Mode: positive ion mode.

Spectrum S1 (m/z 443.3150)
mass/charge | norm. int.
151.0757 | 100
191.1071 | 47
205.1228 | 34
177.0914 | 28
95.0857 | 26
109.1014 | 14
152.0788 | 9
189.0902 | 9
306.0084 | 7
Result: Tentatively COc1cc(C)c2c(c1)CCC(C)(CCC=C(C)CCC=C(C)CCCC(C)C(=O)O)O2 or a related isomer (C28H42O4, [M+H]+). Likely class: Prenol lipids. RT 460 s.
Peak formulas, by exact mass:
- 95.0857 C7H11+
- 109.1014 C8H13+
- 151.0757 C9H11O2+
- 177.0914 C11H13O2+
- 191.1071 C12H15O2+
- 205.1228 C13H17O2+
Candidates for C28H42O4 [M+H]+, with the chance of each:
- CC(=CCCC1(C)CCc2c(C)c(O)cc(C)c2O1)CCC=C(C)CCCC(C)C(=O)O, p=14%
- CC(=CCCC1(C)CCc2cc(O)c(C)c(C)c2O1)CCC=C(C)CCCC(C)C(=O)O (in silico), p=10%
- COC(=O)C(C)CCCC(C)=CCCC(C)=CCCC1(C)CCc2cc(O)cc(C)c2O1, p=8%
- COc1cc(C)c2c(c1)CCC(C)(CCC=C(C)CCC=C(C)CCCC(C)C(=O)O)O2, p=7%
- none of these, p=61%

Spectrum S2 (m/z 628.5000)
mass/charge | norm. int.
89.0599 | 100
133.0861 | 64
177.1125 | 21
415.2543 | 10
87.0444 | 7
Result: Tentatively CCCCCCCCCCCCCCOCCOCCOCCOCCOCCOCCOCCOCCOCCO or a related isomer (C32H66O10, [M+NH4]+). Likely class: Organooxygen compounds. RT 462 s.
Peak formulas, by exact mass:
- 87.0444 C4H7O2+
- 89.0599 C4H9O2+
- 133.0861 C6H13O3+
- 177.1125 C8H17O4+
- 415.2543 C18H39O10+
Candidates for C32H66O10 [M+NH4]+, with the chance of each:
- CCCCCCCCCCCCCCOCCOCCOCCOCCOCCOCCOCCOCCOCCO, p=66%
- none of these, p=34%

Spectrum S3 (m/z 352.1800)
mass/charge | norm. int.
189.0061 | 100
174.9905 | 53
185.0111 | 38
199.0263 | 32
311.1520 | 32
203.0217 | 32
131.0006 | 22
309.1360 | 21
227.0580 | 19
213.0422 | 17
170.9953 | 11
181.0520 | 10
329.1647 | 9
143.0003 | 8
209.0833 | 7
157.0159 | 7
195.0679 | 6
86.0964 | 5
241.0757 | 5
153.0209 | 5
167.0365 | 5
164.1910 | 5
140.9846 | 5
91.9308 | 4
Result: Likely metal adduct ion. RT 463 s.

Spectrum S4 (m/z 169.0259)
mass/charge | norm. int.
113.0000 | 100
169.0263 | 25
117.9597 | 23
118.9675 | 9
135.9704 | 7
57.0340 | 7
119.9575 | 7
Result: C4H10O5P+; most likely C4H9O5P as [M+H]+. No structure assigned. Likely class: Organic phosphoric acids and derivatives. This scan alone may not settle the call. RT 462 s.
Peak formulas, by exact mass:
- 57.0340 C3H5O+
- 113.0000 CH6O4P+ (loss of C3H4O)
- 169.0263 C4H10O5P+ precursor
Candidates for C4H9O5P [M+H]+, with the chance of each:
- methyl oxiran-2-ylmethyl hydrogen phosphate, COP(=O)(O)OCC1CO1, p=12%
- COP1(=O)OCC(O)CO1, p=3%
- none of these, p=85%

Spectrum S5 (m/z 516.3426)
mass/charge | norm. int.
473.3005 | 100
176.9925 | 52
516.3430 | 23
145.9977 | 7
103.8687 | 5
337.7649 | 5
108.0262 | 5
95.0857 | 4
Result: Likely the lipid LPE O-20:1 (C25H52NO6P, [M+Na]+). RT 461 s.
Peak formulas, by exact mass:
- 95.0857 C7H11+
- 145.9977 C2H6NNaO3P+
- 176.9925 C3H7NaO5P+
- 473.3005 C23H47NaO6P+ (loss of C2H5N)
- 516.3430 C25H52NNaO6P+ precursor

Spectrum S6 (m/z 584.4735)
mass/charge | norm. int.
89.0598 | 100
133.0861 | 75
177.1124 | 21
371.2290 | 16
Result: Tentatively CCCCCCCCCCCCCCOCCOCCOCCOCCOCCOCCOCCOCCO or a related isomer (C30H62O9, [M+NH4]+). Likely class: Organooxygen compounds. RT 464 s.
Peak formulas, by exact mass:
- 89.0598 C4H9O2+
- 133.0861 C6H13O3+
- 177.1124 C8H17O4+
- 371.2290 C16H35O9+
Candidates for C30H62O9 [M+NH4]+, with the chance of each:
- CCCCCCCCCCCCCCOCCOCCOCCOCCOCCOCCOCCOCCO, p=60%
- none of these, p=40%

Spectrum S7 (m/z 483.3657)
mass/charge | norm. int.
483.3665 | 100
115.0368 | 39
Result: C26H52NaO6+; most likely C26H52O6 as [M+Na]+. No structure assigned. This scan alone may not settle the call. RT 463 s.
Peak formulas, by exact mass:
- 115.0368 C3H8NaO3+
- 483.3665 C26H52NaO6+ precursor

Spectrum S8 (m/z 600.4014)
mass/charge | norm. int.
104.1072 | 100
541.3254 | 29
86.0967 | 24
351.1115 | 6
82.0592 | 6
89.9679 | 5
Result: C30H60NNaO7P+; most likely C30H60NO7P as [M+Na]+. No structure assigned. Likely class: Glycerophospholipids. RT 461 s.
Peak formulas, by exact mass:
- 86.0967 C5H12N+
- 104.1072 C5H14NO+
- 541.3254 C27H51NaO7P+ (loss of C3H9N)

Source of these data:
Organism or sample type: Mus musculus
Acquired on: Q Exactive
Sample: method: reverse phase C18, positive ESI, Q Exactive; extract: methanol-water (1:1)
Project: ABX 3D Mouse Plates 1-16
